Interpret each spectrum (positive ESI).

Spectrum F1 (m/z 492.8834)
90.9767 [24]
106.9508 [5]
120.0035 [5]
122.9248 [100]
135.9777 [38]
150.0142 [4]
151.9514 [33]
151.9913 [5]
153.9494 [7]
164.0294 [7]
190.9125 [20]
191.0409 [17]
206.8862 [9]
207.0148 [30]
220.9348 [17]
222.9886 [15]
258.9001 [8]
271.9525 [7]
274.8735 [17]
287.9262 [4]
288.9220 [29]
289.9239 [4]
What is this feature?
Reads as inorganic or metal-containing ion. RT = 0.6 min

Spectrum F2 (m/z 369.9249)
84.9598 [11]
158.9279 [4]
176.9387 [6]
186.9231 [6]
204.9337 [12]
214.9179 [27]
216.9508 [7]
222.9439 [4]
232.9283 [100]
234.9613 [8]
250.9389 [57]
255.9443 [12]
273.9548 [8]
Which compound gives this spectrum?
Reads as inorganic or metal-containing ion. RT = 0.6 min

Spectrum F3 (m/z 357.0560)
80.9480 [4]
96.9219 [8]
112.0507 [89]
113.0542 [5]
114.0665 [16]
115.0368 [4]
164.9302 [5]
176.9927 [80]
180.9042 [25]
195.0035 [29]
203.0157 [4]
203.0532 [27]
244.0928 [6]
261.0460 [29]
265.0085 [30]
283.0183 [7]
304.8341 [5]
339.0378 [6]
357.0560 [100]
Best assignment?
Best ion formula, uncertain: C9H19NaO11P+. RT = 0.7 min.
Peaks: m/z 115.0368 C3H8NaO3+; m/z 176.9927 C3H7NaO5P+ (C6H12O6 lost); m/z 195.0035 C3H9NaO6P+ (C6H10O5 lost); m/z 203.0157 C5H8NaO7+ (C4H11O4P lost); m/z 203.0532 C6H12NaO6+ (C3H7O5P lost); m/z 265.0085 C6H11NaO8P+ (C3H8O3 lost); m/z 357.0560 precursor
Candidates for C9H19O11P [M+Na]+, with the chance of each: O=P(O)(O)OCC(CO)OC1OC(CO)C(O)C(O)C1O, p=0.09; Glycerylphosphoinositol, O=P(O)(OCC(O)CO)OC1C(O)C(O)C(O)C(O)C1O, p=0.04; something else, p=0.87

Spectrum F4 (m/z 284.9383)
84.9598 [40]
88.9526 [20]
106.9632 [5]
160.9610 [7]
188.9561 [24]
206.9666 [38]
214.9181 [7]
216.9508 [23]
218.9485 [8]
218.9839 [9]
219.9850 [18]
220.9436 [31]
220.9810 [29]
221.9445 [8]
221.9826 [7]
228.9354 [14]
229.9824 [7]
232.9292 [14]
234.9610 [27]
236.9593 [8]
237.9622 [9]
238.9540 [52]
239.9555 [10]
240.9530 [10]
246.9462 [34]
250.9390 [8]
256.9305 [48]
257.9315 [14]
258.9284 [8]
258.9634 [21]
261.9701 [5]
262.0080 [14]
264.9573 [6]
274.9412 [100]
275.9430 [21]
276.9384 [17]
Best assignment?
Reads as inorganic or metal-containing ion. RT = 0.5 min

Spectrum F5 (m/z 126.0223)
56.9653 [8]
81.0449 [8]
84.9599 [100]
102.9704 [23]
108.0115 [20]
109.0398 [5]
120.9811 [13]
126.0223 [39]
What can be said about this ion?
Composition C2H8NO3S+; not identified further. RT = 0.7 min

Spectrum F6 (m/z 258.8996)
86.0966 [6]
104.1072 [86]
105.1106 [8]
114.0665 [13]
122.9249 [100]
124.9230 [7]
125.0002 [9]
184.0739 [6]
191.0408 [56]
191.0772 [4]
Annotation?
Likely salt cluster ion: C3H3O6Na2K2+. RT = 0.6 min

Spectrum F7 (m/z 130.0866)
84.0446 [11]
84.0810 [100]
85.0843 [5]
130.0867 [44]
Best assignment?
[M+H]+ of C6H11NO2; best candidate, uncertain: Pipecolic acid, O=C(O)C1CCCCN1. RT = 0.6 min.
Peaks: m/z 84.0446 C4H6NO+ (C2H6O lost); m/z 84.0810 C5H10N+ (CH2O2 lost); m/z 130.0867 precursor
Candidates for C6H11NO2 [M+H]+, with the chance of each: Pipecolic acid, O=C(O)C1CCCCN1, p=0.68; something else, p=0.32

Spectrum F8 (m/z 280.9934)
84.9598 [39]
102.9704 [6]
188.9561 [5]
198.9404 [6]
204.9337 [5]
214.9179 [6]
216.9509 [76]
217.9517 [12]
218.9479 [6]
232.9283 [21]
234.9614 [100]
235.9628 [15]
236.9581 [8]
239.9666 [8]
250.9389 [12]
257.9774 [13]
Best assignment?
Reads as inorganic or metal-containing ion. RT = 0.6 min

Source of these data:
Organism: Rattus norvegicus
Mass spectrometer: Q Exactive
Sex: male
Dataset: Nicotine Feeding Response Metabolomics
